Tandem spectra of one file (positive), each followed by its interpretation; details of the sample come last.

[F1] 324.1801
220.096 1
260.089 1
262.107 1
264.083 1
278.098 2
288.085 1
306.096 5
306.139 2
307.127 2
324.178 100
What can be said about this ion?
Best ion formula, uncertain: C17H26NO5+. The call may need more than this one scan. Retention time: 1.8 min.

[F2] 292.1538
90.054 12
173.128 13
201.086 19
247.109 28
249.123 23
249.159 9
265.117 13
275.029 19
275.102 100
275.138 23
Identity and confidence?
Best ion formula, uncertain: C16H22NO4+. A better scan would help confirm this. Some main peaks are unassigned, so the spectrum may be mixed. Retention time: 1.8 min.

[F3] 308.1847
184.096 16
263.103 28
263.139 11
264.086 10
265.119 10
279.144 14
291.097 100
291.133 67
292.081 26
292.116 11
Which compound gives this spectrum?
Likely metal adduct ion. Estimated probability 0.80. Retention time: 1.9 min.

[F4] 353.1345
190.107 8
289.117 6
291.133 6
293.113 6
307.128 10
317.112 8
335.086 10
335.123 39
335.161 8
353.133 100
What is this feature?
Best ion formula, uncertain: C16H21N2O7+. A better scan would help confirm this. Estimated probability 0.81. Retention time: 1.9 min.
Peaks: 190.107 C8H16NO4+; 289.117 C15H17N2O4+ loss of CH2O2 + H2O; 317.112 C16H17N2O5+ loss of 2 H2O; 335.123 C16H19N2O6+ loss of H2O; 353.133 C16H21N2O7+ (precursor)

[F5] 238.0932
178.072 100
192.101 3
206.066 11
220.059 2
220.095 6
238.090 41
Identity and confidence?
Best ion formula, uncertain: C9H12N5O3+. Estimated probability 0.67. Retention time: 1.9 min.
Peaks: 178.072 C7H8N5O+ loss of C2H4O2; 206.066 C8H8N5O2+ loss of CH4O; 238.090 C9H12N5O3+ (precursor)
Possible structures for C9H11N5O3 [M+H]+ (probability): 0.14 COC(=O)C(C)Nc1nc2nc[nH]c2c(=O)[nH]1 (in silico); 0.86 something else

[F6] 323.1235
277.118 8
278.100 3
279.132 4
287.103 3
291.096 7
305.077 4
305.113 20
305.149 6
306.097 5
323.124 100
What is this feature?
Best ion formula, uncertain: C15H19N2O6+. Retention time: 1.9 min.

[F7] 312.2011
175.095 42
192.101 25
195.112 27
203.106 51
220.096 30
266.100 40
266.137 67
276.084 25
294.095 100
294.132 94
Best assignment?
Best ion formula, uncertain: C13H30NO7+. The call may need more than this one scan. Retention time: 2.0 min.

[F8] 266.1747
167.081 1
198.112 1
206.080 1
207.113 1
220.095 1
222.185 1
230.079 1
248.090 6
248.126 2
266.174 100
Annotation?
Best ion formula, uncertain: C15H24NO3+. A better scan would help confirm this. Retention time: 2.0 min.

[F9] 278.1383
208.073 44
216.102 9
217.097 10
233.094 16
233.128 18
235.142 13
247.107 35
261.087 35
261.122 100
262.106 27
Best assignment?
Likely calcium adduct ion: CaC9H24N3O4+. Estimated probability 0.60. Retention time: 2.0 min.

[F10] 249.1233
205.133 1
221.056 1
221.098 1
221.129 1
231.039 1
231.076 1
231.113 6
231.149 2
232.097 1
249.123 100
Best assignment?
Likely formula C13H16N2O3 ([M+H]+, ion C13H17N2O3+). Retention time: 2.1 min.

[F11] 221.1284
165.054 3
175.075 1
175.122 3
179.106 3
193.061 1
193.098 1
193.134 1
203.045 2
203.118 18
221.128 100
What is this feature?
Likely formula C12H16N2O2 ([M+H]+, ion C12H17N2O2+). Estimated probability 0.78. Retention time: 2.1 min.
Peaks: 175.075 C11H11O2+ loss of CH6N2; 175.122 C11H15N2+ loss of CH2O2; 179.106 C11H15O2+ loss of CH2N2; 203.118 C12H15N2O+ loss of H2O; 221.128 C12H17N2O2+ (precursor)
Possible structures for C12H16N2O2 [M+H]+ (probability): 0.16 4-(5,6,7,8-tetrahydro-1,8-naphthyridin-2-yl)butanoic acid, O=C(O)CCCc1ccc2c(n1)NCCC2; 0.84 something else

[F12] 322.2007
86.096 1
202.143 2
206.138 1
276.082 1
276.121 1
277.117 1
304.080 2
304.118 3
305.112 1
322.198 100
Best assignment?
Best ion formula, uncertain: C18H28NO4+. The call may need more than this one scan. Retention time: 2.1 min.

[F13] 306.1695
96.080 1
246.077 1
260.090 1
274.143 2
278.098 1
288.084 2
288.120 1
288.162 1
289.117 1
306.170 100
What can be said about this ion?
Best ion formula, uncertain: C17H24NO4+. A better scan would help confirm this. Retention time: 2.1 min.

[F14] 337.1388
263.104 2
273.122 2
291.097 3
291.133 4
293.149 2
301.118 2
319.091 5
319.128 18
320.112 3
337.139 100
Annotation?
Best ion formula, uncertain: C16H21N2O6+. Retention time: 2.1 min.

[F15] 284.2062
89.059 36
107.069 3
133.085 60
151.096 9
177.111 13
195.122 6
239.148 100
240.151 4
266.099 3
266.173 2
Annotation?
[M+NH4]+ of C12H26O6; best candidate, uncertain: 3,6,9,12,15-Pentaoxaheptadecan-1-ol, CCOCCOCCOCCOCCOCCO. Class: Organooxygen compounds. Estimated probability 0.54. Retention time: 2.2 min.
Peaks: 89.059 C4H9O2+; 133.085 C6H13O3+; 151.096 C6H15O4+; 195.122 C8H19O5+ loss of C4H11NO; 239.148 C10H23O6+ loss of C2H7N
Possible structures for C12H26O6 [M+NH4]+ (probability): 0.54 3,6,9,12,15-Pentaoxaheptadecan-1-ol, CCOCCOCCOCCOCCOCCO; 0.46 something else

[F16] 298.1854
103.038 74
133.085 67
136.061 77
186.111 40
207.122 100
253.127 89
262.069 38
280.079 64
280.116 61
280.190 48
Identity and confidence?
Ion formula C12H28NO7+; adduct and structure open. Retention time: 2.2 min.

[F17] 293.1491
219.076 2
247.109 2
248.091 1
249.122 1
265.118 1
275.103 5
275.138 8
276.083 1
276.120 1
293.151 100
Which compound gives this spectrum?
Neutral losses: H2O to 275.138, C2H7N to 248.091. Retention time: 2.2 min.

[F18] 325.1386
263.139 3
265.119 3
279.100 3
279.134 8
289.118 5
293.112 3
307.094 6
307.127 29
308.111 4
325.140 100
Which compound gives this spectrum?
Ranked ion formulas (unconfirmed): C15H21N2O6+, score 0.94. The first would be C15H20N2O6 as [M+H]+. Assuming C15H21N2O6+: fragment formulas: 308.111 C15H18NO6+, 307.127 C15H19N2O5+, 293.112 C14H17N2O5+. Neutral losses: NH3 to 308.111, H2O to 307.127, CH4O to 293.112. Retention time: 2.2 min.

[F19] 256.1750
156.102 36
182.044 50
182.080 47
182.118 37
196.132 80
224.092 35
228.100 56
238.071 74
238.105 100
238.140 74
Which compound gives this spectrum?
Best ion formula, uncertain: C10H26NO6+. This ion alone may not settle the call. Retention time: 2.2 min.

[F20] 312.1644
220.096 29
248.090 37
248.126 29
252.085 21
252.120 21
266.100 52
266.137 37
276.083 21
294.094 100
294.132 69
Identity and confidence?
Best ion formula, uncertain: C12H26NO8+. A better scan would help confirm this. Retention time: 2.3 min.

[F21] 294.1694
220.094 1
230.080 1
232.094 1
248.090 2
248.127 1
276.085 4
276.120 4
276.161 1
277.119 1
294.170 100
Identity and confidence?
Neutral losses: C2H6O to 248.127. Retention time: 2.3 min.

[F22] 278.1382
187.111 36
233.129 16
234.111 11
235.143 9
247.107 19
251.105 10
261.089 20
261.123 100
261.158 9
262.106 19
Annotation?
Likely calcium adduct ion: CaC9H24N3O4+. Estimated probability 0.60. Retention time: 2.4 min.

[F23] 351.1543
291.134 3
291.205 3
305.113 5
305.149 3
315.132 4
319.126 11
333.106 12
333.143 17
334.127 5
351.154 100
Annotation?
Best ion formula, uncertain: C17H23N2O6+. Estimated probability 0.75. Retention time: 2.4 min.
Peaks: 305.149 C16H21N2O4+ loss of CH2O2; 315.132 C17H19N2O4+ loss of 2 H2O; 319.126 C16H19N2O5+ loss of CH4O; 333.143 C17H21N2O5+ loss of H2O; 334.127 C17H20NO6+ loss of NH3; 351.154 C17H23N2O6+ (precursor)

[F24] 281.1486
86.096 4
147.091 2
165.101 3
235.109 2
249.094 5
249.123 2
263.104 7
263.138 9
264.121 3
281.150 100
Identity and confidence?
Neutral losses: NH3 to 264.121, H2O to 263.138. Low-mass fragments fit 165.101 C9H13N2O+, 147.091 C9H11N2+, 86.096 C5H12N+. Retention time: 2.5 min.

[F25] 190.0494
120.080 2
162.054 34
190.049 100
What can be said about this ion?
[M+H]+ of C10H7NO3; best candidate, uncertain: Kynurenic acid, O=C(O)c1cc(=O)c2ccccc2[nH]1. Estimated probability 0.61. Retention time: 2.5 min.
Peaks: 162.054 C9H8NO2+ loss of CO; 190.049 C10H8NO3+ (precursor)
Possible structures for C10H7NO3 [M+H]+ (probability): 0.61 Kynurenic acid, O=C(O)c1cc(=O)c2ccccc2[nH]1; 0.05 8-hydroxy-2-quinolinecarboxylic acid, O=C(O)c1ccc2cccc(O)c2n1; 0.34 something else

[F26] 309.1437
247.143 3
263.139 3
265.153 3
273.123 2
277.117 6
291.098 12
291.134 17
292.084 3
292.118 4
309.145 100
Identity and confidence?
Neutral losses: CH4O to 277.117, CO2 to 265.153. Retention time: 2.5 min.

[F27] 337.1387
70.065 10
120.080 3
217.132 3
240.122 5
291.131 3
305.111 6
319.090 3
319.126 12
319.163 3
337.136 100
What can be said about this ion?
Ion formula C16H21N2O6+; adduct and structure open. Estimated probability 0.98. Retention time: 2.5 min.
Peaks: 70.065 C4H8N+; 120.080 C8H10N+; 217.132 C13H17N2O+; 240.122 C12H18NO4+ loss of C4H3NO2; 305.111 C15H17N2O5+ loss of CH4O; 337.136 C16H21N2O6+ (precursor)

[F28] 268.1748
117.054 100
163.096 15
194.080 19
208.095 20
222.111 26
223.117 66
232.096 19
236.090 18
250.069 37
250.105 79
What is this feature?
Ion formula C11H26NO6+; adduct and structure open. A better scan would help confirm this. Retention time: 2.6 min.

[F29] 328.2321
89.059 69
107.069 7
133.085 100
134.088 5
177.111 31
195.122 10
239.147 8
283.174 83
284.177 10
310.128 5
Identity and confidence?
Likely formula C14H30O7 ([M+NH4]+, ion C14H34NO7+). Class: Organooxygen compounds. Estimated probability 0.88. Retention time: 2.6 min.
Peaks: 89.059 C4H9O2+; 107.069 C4H11O3+; 133.085 C6H13O3+; 177.111 C8H17O4+; 195.122 C8H19O5+; 239.147 C10H23O6+ loss of C4H11NO; 283.174 C12H27O7+ loss of C2H7N
Possible structures for C14H30O7 [M+NH4]+ (probability): 0.61 CCOCCOCCOCCOCCOCCOCCO; 0.39 something else

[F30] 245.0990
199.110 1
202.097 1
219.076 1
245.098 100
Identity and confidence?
Ion formula C9H18NaO6+; adduct and structure open. This ion alone may not settle the call. Retention time: 2.6 min.

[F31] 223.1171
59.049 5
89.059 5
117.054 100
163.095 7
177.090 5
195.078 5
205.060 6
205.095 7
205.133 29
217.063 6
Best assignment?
Best ion formula, uncertain: C9H19O6+. Estimated probability 0.65. Retention time: 2.6 min.
Peaks: 59.049 C3H7O+; 89.059 C4H9O2+; 117.054 C5H9O3+; 163.095 C7H15O4+ loss of C2H4O2

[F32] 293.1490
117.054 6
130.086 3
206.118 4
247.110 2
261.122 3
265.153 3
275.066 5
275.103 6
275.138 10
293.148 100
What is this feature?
Best ion formula, uncertain: C15H21N2O4+. Estimated probability 0.84. Retention time: 2.7 min.
Peaks: 117.054 C5H9O3+; 130.086 C6H12NO2+; 261.122 C14H17N2O3+ loss of CH4O; 265.153 C14H21N2O3+ loss of CO; 275.138 C15H19N2O3+ loss of H2O; 293.148 C15H21N2O4+ (precursor)

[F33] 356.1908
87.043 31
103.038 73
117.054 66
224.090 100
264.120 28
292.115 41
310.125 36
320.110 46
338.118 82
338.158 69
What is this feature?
Best ion formula, uncertain: C14H30NO9+. A better scan would help confirm this. Retention time: 2.7 min.

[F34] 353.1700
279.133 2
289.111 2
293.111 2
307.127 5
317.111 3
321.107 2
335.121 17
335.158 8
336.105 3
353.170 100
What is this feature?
Best ion formula, uncertain: C17H25N2O6+. This ion alone may not settle the call. Retention time: 2.7 min.

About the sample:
Source given for the study: environmental samples
Acquired on: LTQ Orbitrap Elite
Study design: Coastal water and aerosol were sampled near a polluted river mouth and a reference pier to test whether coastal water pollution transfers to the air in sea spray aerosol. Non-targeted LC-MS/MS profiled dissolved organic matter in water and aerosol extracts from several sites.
Sample: material: seawater or river water; site: Imperial Beach; method: LC-MS/MS positive mode, LTQ Orbitrap Elite; latitude and longitude as deposited: 32.58 N, 117.13 W; extract: PPL solid-phase extraction; setting: surf zone
Title: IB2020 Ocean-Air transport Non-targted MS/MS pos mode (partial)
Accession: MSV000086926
